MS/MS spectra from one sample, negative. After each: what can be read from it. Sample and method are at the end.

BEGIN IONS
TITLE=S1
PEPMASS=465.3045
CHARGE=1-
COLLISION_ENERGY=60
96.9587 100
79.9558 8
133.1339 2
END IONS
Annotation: Ion formula C27H45O4S-; adduct and structure open. Retention 8.8 min.

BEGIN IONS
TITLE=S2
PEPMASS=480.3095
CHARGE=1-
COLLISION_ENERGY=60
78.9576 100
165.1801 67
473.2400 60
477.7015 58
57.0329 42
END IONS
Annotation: Ion formula probably C23H47NO7P-. Some main peaks are unassigned, so the spectrum may be mixed. Retention 8.9 min.

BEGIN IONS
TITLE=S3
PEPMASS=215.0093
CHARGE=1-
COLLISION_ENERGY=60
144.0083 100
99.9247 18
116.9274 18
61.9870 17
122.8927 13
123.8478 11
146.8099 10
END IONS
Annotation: Likely inorganic or metal-containing ion. Confidence 0.80. Retention 9.0 min.

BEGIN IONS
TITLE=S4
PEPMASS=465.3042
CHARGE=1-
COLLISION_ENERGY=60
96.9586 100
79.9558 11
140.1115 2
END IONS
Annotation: [M-H]- of C27H46O4S; best candidate, uncertain: cholesterol sulfate, CC(C)CCCC(C)C1CCC2C3CC=C4CC(OS(=O)(=O)O)CCC4(C)C3CCC12C. Retention 9.1 min.

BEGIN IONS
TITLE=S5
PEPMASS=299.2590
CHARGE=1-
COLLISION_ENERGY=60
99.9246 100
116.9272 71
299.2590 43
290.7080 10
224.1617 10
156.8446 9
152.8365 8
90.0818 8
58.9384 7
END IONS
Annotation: Ion formula probably C18H35O3-. Some main peaks are unassigned, so the spectrum may be mixed. Retention 9.1 min.

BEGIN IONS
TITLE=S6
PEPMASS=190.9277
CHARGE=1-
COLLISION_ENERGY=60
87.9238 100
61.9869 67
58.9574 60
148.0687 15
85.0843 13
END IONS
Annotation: Likely inorganic or metal-containing ion. Confidence 0.80. Retention 9.1 min.

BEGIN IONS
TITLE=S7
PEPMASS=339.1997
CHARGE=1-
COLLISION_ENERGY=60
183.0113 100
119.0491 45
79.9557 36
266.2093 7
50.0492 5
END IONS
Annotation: Ion formula probably C19H31O3S-. Retention 9.1 min.

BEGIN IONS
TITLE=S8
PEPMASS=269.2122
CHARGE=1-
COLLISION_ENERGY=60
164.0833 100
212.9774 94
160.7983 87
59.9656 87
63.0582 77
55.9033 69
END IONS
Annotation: Ion formula probably C16H29O3-. This scan alone may not settle the call. Some main peaks are unassigned, so the spectrum may be mixed. Retention 9.2 min.

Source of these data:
Organism or sample type: Rattus norvegicus
Acquired on: Thermo Q Exactive Orbitrap
Sample: dose: 0.07875 g/kg body weight; treatment: Rhododendron molle extract; material: feces; health: CCl4-induced liver fibrosis; time: 2 weeks; sample source: RM
Dataset: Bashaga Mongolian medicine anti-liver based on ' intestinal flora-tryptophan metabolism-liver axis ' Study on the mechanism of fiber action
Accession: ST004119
